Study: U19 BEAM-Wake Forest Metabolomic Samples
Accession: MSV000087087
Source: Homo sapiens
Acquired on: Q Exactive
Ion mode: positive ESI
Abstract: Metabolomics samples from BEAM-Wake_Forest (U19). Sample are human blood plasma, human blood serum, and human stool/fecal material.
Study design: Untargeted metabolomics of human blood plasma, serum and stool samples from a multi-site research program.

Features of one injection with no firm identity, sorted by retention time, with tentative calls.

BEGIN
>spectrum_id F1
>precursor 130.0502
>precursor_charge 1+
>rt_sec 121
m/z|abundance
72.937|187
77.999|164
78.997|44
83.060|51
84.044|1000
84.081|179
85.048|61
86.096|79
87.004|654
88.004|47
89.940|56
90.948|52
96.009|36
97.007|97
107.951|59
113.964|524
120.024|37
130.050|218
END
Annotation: Ion formula C5H8NO3+; adduct and structure open. Possibly formed in the source. Some main peaks are unassigned, so the spectrum may be mixed.

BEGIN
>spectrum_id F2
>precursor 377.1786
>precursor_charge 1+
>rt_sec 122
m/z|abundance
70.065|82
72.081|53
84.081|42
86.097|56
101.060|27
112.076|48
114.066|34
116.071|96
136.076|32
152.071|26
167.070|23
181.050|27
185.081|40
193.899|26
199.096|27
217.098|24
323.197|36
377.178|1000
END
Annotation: Low-mass fragments fit 152.071 C8H10NO2+, 136.076 C8H10NO+, 116.071 C5H10NO2+, 114.066 C4H8N3O+, 112.076 C6H10NO+, 101.060 C5H9O2+, 86.097 C5H12N+, 84.081 C5H10N+, 72.081 C4H10N+, 70.065 C4H8N+. Possible markers: 136.076 (tyrosine immonium), 86.097 (leucine or isoleucine immonium), 84.081 (lysine or pipecolate immonium). No confident formula. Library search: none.

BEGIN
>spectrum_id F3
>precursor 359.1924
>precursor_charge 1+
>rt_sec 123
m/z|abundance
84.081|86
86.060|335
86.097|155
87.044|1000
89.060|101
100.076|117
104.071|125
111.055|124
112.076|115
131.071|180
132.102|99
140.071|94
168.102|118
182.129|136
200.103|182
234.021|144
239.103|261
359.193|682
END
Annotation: C15H27N4O6+; most likely C15H26N4O6 as [M+H]+. No structure assigned. A better scan would help confirm this. Confidence 0.89.
Assigned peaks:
  m/z 359.193 C15H27N4O6+ (precursor)
  m/z 239.103 C11H15N2O4+
  m/z 200.103 C8H14N3O3+
  m/z 182.129 C9H16N3O+
  m/z 168.102 C9H14NO2+
  m/z 140.071 C7H10NO2+
  m/z 132.102 C6H14NO2+
  m/z 131.071 C6H11O3+
  m/z 112.076 C6H10NO+
  m/z 111.055 C5H7N2O+
  m/z 104.071 C4H10NO2+
  m/z 100.076 C5H10NO+
  m/z 89.060 C4H9O2+
  m/z 87.044 C4H7O2+
  m/z 86.097 C5H12N+
  m/z 86.060 C4H8NO+
  m/z 84.081 C5H10N+

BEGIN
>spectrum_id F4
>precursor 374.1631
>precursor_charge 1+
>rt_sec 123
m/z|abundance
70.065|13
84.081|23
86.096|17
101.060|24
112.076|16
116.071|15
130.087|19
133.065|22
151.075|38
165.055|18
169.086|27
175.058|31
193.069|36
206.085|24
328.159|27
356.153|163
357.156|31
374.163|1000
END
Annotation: Best ion formula, uncertain: C17H28NO6S+. Confidence 0.80.
Assigned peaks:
  m/z 374.163 C17H28NO6S+ (precursor)
  m/z 356.153 C17H26NO5S+ loss of H2O
  m/z 328.159 C16H26NO4S+ loss of CH2O2
  m/z 206.085 C8H16NO3S+
  m/z 193.069 C11H13OS+
  m/z 175.058 C11H11S+
  m/z 169.086 C9H13O3+
  m/z 165.055 C9H9O3+
  m/z 151.075 C9H11O2+
  m/z 133.065 C9H9O+
  m/z 130.087 C6H12NO2+
  m/z 116.071 C5H10NO2+
  m/z 112.076 C6H10NO+
  m/z 101.060 C5H9O2+
  m/z 86.096 C5H12N+
  m/z 84.081 C5H10N+
  m/z 70.065 C4H8N+

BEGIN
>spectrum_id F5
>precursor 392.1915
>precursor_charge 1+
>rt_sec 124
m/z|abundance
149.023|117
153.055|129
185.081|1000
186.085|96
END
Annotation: C17H30NO9+; most likely C17H26O9 as [M+NH4]+. No structure assigned. Confidence 0.82.
Assigned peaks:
  m/z 185.081 C9H13O4+
  m/z 153.055 C8H9O3+
  m/z 149.023 C8H5O3+

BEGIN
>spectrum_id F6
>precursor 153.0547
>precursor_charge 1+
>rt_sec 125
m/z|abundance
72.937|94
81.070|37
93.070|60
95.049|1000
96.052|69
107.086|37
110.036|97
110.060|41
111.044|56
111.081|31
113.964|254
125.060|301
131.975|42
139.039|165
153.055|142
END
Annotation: C8H9O3+; most likely C8H8O3 as [M+H]+. No structure assigned. Confidence 0.83.
Assigned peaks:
  m/z 153.055 C8H9O3+ (precursor)
  m/z 139.039 C7H7O3+ loss of CH2
  m/z 125.060 C7H9O2+ loss of CO
  m/z 111.044 C6H7O2+ loss of C2H2O
  m/z 95.049 C6H7O+ loss of C2H2O2

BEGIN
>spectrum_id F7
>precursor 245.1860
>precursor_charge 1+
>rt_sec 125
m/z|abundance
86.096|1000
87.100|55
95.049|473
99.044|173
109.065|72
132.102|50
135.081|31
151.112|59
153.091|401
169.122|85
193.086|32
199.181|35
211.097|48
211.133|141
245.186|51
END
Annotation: Tentatively Leucylleucine, CC(C)CC(N)C(=O)NC(CC(C)C)C(=O)O or a related isomer (C12H24N2O3, [M+H]+). Class: Carboxylic acids and derivatives. Confidence 0.63.
Assigned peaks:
  m/z 245.186 C12H25N2O3+ (precursor)
  m/z 169.122 C10H17O2+ loss of C2H8N2O
  m/z 153.091 C9H13O2+ loss of C3H12N2O
  m/z 151.112 C10H15O+ loss of C2H10N2O2
  m/z 132.102 C6H14NO2+
  m/z 109.065 C7H9O+
  m/z 99.044 C5H7O2+
  m/z 95.049 C6H7O+
  m/z 86.096 C5H12N+
Candidates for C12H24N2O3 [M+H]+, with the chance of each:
  6% H-Leu-Ile-OH, CCC(C)C(NC(=O)C(N)CC(C)C)C(=O)O
  5% Leucylleucine, CC(C)CC(N)C(=O)NC(CC(C)C)C(=O)O
  89% none of these

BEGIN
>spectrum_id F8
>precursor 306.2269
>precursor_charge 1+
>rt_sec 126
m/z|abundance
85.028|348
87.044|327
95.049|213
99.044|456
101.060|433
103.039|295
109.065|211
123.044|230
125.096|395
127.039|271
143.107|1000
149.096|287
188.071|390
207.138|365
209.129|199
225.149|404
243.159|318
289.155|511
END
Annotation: C15H32NO5+; most likely C15H28O5 as [M+NH4]+. No structure assigned. Confidence 0.71.
Assigned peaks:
  m/z 243.159 C13H23O4+ loss of C2H9NO
  m/z 225.149 C13H21O3+ loss of C2H11NO2
  m/z 207.138 C13H19O2+ loss of C2H13NO3
  m/z 149.096 C10H13O+
  m/z 143.107 C8H15O2+
  m/z 127.039 C6H7O3+
  m/z 125.096 C8H13O+
  m/z 123.044 C7H7O2+
  m/z 109.065 C7H9O+
  m/z 103.039 C4H7O3+
  m/z 101.060 C5H9O2+
  m/z 99.044 C5H7O2+
  m/z 95.049 C6H7O+
  m/z 87.044 C4H7O2+
  m/z 85.028 C4H5O2+

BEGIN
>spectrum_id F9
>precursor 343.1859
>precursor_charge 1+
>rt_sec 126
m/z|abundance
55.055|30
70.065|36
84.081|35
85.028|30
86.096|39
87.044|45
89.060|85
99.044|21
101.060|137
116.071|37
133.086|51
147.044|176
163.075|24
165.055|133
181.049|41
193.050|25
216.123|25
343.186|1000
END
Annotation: Best ion formula, uncertain: C16H27N2O6+. A better scan would help confirm this. Confidence 0.81.
Assigned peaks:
  m/z 343.186 C16H27N2O6+ (precursor)
  m/z 216.123 C10H18NO4+
  m/z 181.049 C9H9O4+
  m/z 165.055 C9H9O3+
  m/z 163.075 C10H11O2+
  m/z 147.044 C9H7O2+
  m/z 133.086 C6H13O3+
  m/z 116.071 C5H10NO2+
  m/z 101.060 C5H9O2+
  m/z 99.044 C5H7O2+
  m/z 89.060 C4H9O2+
  m/z 87.044 C4H7O2+
  m/z 86.096 C5H12N+
  m/z 85.028 C4H5O2+
  m/z 84.081 C5H10N+
  m/z 70.065 C4H8N+
  m/z 55.055 C4H7+

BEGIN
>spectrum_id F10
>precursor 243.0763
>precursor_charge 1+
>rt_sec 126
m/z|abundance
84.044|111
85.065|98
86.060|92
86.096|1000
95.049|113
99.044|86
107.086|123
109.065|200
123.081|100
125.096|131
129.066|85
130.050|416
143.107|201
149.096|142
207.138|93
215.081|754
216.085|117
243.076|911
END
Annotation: Best ion formula, uncertain: C13H11N2O3+. Another ion of the same compound would help confirm this.

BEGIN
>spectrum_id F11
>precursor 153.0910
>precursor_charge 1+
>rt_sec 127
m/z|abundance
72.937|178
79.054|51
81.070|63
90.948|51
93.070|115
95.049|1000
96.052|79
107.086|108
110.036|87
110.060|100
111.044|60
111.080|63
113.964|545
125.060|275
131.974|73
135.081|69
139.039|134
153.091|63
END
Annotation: C9H13O2+; most likely C9H12O2 as [M+H]+. No structure assigned. Confidence 0.89.
Assigned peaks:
  m/z 153.091 C9H13O2+ (precursor)
  m/z 135.081 C9H11O+ loss of H2O
  m/z 125.060 C7H9O2+ loss of C2H4
  m/z 111.080 C7H11O+ loss of C2H2O
  m/z 111.044 C6H7O2+ loss of C3H6
  m/z 107.086 C8H11+ loss of CH2O2
  m/z 95.049 C6H7O+ loss of C3H6O
  m/z 93.070 C7H9+ loss of C2H4O2
  m/z 81.070 C6H9+ loss of C3H4O2
  m/z 79.054 C6H7+ loss of C3H6O2

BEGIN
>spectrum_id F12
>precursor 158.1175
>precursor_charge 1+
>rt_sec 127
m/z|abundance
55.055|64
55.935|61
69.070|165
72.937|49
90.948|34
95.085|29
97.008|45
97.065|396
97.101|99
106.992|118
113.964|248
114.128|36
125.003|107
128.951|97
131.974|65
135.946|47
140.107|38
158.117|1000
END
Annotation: Ion formula C8H16NO2+; adduct and structure open.

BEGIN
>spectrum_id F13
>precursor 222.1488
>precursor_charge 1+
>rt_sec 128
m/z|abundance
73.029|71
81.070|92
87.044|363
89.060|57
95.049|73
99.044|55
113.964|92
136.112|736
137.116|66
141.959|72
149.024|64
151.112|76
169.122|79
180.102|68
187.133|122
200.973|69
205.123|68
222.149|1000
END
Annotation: Best ion formula, uncertain: C13H20NO2+. Confidence 0.72.
Assigned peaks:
  m/z 222.149 C13H20NO2+ (precursor)
  m/z 205.123 C13H17O2+ loss of NH3
  m/z 180.102 C10H14NO2+ loss of C3H6
  m/z 169.122 C10H17O2+ loss of C3H3N
  m/z 151.112 C10H15O+ loss of C3H5NO
  m/z 136.112 C9H14N+ loss of C4H6O2
  m/z 99.044 C5H7O2+
  m/z 95.049 C6H7O+
  m/z 87.044 C4H7O2+
  m/z 81.070 C6H9+
  m/z 73.029 C3H5O2+

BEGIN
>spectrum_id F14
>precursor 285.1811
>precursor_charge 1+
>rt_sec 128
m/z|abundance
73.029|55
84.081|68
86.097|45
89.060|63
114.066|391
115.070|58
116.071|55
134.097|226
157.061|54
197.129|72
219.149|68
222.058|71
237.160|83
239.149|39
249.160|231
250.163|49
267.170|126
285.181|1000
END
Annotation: Best ion formula, uncertain: C14H25N2O4+. A better scan would help confirm this. Confidence 0.81.
Assigned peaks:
  m/z 285.181 C14H25N2O4+ (precursor)
  m/z 267.170 C14H23N2O3+ loss of H2O
  m/z 249.160 C14H21N2O2+ loss of 2 H2O
  m/z 237.160 C13H21N2O2+ loss of CH4O2
  m/z 219.149 C13H19N2O+ loss of CH6O3
  m/z 197.129 C10H17N2O2+ loss of C4H8O2
  m/z 157.061 C6H9N2O3+
  m/z 134.097 C9H12N+
  m/z 86.097 C5H12N+
  m/z 84.081 C5H10N+
  m/z 73.029 C3H5O2+

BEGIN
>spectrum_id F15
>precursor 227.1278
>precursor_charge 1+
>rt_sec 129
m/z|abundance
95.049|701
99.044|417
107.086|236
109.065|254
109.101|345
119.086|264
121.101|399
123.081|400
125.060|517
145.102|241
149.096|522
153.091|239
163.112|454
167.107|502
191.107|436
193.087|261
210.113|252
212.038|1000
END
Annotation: Precursor loses 2 H2O to 191.107, C2H4O2 to 167.107, CH2O2 + H2O to 163.112. Low-mass fragments fit 163.112 C11H15O+, 149.096 C10H13O+, 125.060 C7H9O2+, 123.081 C8H11O+, 121.101 C9H13+, 119.086 C9H11+, 109.101 C8H13+, 109.065 C7H9O+, 107.086 C8H11+, 99.044 C5H7O2+, 95.049 C6H7O+. No confident formula. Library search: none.

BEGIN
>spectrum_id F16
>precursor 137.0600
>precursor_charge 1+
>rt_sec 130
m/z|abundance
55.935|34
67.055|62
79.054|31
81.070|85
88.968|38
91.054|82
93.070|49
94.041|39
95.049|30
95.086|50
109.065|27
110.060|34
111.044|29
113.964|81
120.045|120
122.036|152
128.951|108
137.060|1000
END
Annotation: Best ion formula, uncertain: C8H9O2+. Possibly formed in the source. Confidence 0.86.
Assigned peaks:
  m/z 137.060 C8H9O2+ (precursor)
  m/z 122.036 C7H6O2+•
  m/z 111.044 C6H7O2+ loss of C2H2
  m/z 109.065 C7H9O+ loss of CO
  m/z 95.049 C6H7O+ loss of C2H2O
  m/z 94.041 C6H6O+•
  m/z 93.070 C7H9+ loss of CO2
  m/z 91.054 C7H7+ loss of CH2O2
  m/z 81.070 C6H9+ loss of C2O2
  m/z 79.054 C6H7+ loss of C2H2O2
  m/z 67.055 C5H7+ loss of C3H2O2

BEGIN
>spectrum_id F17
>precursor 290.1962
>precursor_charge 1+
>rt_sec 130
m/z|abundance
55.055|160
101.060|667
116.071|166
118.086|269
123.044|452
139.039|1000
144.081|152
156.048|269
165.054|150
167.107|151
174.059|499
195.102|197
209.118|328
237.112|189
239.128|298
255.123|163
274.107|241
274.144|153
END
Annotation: Best ion formula, uncertain: C14H28NO5+. A better scan would help confirm this. Confidence 0.72.
Assigned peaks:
  m/z 209.118 C12H17O3+ loss of C2H11NO2
  m/z 195.102 C11H15O3+ loss of C3H13NO2
  m/z 144.081 C10H10N+
  m/z 139.039 C7H7O3+
  m/z 123.044 C7H7O2+
  m/z 118.086 C5H12NO2+
  m/z 116.071 C5H10NO2+
  m/z 101.060 C5H9O2+
  m/z 55.055 C4H7+

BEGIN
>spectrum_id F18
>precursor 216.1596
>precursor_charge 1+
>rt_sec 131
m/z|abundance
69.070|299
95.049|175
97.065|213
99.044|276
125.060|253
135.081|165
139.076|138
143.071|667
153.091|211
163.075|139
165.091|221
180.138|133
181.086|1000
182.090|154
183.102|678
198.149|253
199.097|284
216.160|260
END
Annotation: Ion formula C11H22NO3+; adduct and structure open. Confidence 0.98.
Assigned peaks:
  m/z 216.160 C11H22NO3+ (precursor)
  m/z 198.149 C11H20NO2+ loss of H2O
  m/z 180.138 C11H18NO+ loss of 2 H2O
  m/z 153.091 C9H13O2+ loss of C2H9NO
  m/z 143.071 C7H11O3+ loss of C4H11N
  m/z 139.076 C8H11O2+ loss of C3H11NO
  m/z 135.081 C9H11O+ loss of C2H11NO2
  m/z 99.044 C5H7O2+
  m/z 97.065 C6H9O+
  m/z 95.049 C6H7O+
  m/z 69.070 C5H9+

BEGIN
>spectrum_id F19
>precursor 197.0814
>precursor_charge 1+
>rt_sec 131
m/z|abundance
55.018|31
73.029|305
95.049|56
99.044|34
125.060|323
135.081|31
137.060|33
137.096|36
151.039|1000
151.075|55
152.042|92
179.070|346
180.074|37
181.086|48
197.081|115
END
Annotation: Tentatively beta-Hydroxypropiovanillone, COc1cc(C(=O)CCO)ccc1O (C10H12O4, [M+H]+). Confidence 0.55.
Assigned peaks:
  m/z 197.081 C10H13O4+ (precursor)
  m/z 179.070 C10H11O3+ loss of H2O
  m/z 151.075 C9H11O2+ loss of CH2O2
  m/z 151.039 C8H7O3+ loss of C2H6O
  m/z 125.060 C7H9O2+ loss of C3H4O2
  m/z 95.049 C6H7O+
  m/z 73.029 C3H5O2+
Candidates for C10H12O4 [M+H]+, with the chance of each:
  55% beta-Hydroxypropiovanillone, COc1cc(C(=O)CCO)ccc1O
  3% 3-hydroxy-1-(3-hydroxy-4-methoxyphenyl)propan-1-one, COc1ccc(C(=O)CCO)cc1O
  42% none of these

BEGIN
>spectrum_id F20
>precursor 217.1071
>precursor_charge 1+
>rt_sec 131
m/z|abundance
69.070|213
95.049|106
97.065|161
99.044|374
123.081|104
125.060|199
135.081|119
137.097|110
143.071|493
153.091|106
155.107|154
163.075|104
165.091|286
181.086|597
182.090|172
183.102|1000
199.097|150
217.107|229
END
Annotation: Ion formula C10H17O5+; adduct and structure open. Confidence 0.98.
Assigned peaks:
  m/z 217.107 C10H17O5+ (precursor)
  m/z 199.097 C10H15O4+ loss of H2O
  m/z 181.086 C10H13O3+ loss of 2 H2O
  m/z 163.075 C10H11O2+ loss of 3 H2O
  m/z 155.107 C9H15O2+ loss of CH2O3
  m/z 153.091 C9H13O2+ loss of CH2O2 + H2O
  m/z 143.071 C7H11O3+ loss of C3H6O2
  m/z 137.097 C9H13O+ loss of CH4O4
  m/z 135.081 C9H11O+ loss of CH6O4
  m/z 125.060 C7H9O2+ loss of C3H8O3
  m/z 123.081 C8H11O+ loss of C2H6O4
  m/z 99.044 C5H7O2+
  m/z 97.065 C6H9O+
  m/z 95.049 C6H7O+
  m/z 69.070 C5H9+

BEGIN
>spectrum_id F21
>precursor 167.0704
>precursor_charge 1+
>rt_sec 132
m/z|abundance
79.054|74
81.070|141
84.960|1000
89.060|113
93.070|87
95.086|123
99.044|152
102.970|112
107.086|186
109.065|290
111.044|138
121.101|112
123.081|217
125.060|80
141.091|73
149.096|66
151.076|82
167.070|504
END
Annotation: Ion formula C9H11O3+; adduct and structure open. Possibly formed in the source.

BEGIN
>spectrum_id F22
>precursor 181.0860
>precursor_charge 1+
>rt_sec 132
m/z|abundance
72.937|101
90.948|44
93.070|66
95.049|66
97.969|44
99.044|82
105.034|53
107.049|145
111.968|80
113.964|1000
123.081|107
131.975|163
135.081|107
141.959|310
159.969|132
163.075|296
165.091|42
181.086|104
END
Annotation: Best ion formula, uncertain: C10H13O3+. Some main peaks are unassigned, so the spectrum may be mixed.

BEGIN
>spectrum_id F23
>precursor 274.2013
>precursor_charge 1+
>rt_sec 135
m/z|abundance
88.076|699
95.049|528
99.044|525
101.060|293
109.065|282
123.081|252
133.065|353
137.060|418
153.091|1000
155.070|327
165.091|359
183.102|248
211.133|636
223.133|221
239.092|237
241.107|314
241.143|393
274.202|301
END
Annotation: Best ion formula, uncertain: C14H28NO4+. A better scan would help confirm this. Confidence 0.81.
Assigned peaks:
  m/z 274.202 C14H28NO4+ (precursor)
  m/z 211.133 C12H19O3+ loss of C2H9NO
  m/z 137.060 C8H9O2+
  m/z 133.065 C9H9O+
  m/z 123.081 C8H11O+
  m/z 109.065 C7H9O+
  m/z 101.060 C5H9O2+
  m/z 99.044 C5H7O2+
  m/z 95.049 C6H7O+
  m/z 88.076 C4H10NO+

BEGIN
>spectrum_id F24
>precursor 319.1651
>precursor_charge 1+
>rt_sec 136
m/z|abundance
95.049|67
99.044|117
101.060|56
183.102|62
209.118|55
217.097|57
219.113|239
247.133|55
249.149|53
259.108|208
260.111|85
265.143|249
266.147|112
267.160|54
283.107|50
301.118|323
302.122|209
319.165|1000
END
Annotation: C17H23N2O4+; most likely C17H22N2O4 as [M+H]+. No structure assigned. A better scan would help confirm this. Confidence 0.73.
Assigned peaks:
  m/z 319.165 C17H23N2O4+ (precursor)
  m/z 265.143 C15H21O4+ loss of C2H2N2
  m/z 259.108 C14H15N2O3+ loss of C3H8O
  m/z 249.149 C15H21O3+ loss of C2H2N2O
  m/z 247.133 C15H19O3+ loss of C2H4N2O
  m/z 219.113 C12H15N2O2+
  m/z 217.097 C12H13N2O2+
  m/z 209.118 C12H17O3+
  m/z 183.102 C10H15O3+
  m/z 101.060 C5H9O2+
  m/z 99.044 C5H7O2+
  m/z 95.049 C6H7O+

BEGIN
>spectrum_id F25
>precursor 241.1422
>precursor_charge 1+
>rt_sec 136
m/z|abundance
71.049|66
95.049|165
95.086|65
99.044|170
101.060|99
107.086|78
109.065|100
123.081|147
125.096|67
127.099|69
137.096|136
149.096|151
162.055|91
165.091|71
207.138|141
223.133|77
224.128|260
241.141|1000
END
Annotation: Precursor loses H2O to 223.133. Low-mass fragments fit 149.096 C10H13O+, 137.096 C9H13O+, 125.096 C8H13O+, 123.081 C8H11O+, 109.065 C7H9O+, 107.086 C8H11+, 101.060 C5H9O2+, 99.044 C5H7O2+, 95.086 C7H11+, 95.049 C6H7O+, 71.049 C4H7O+. No confident formula. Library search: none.
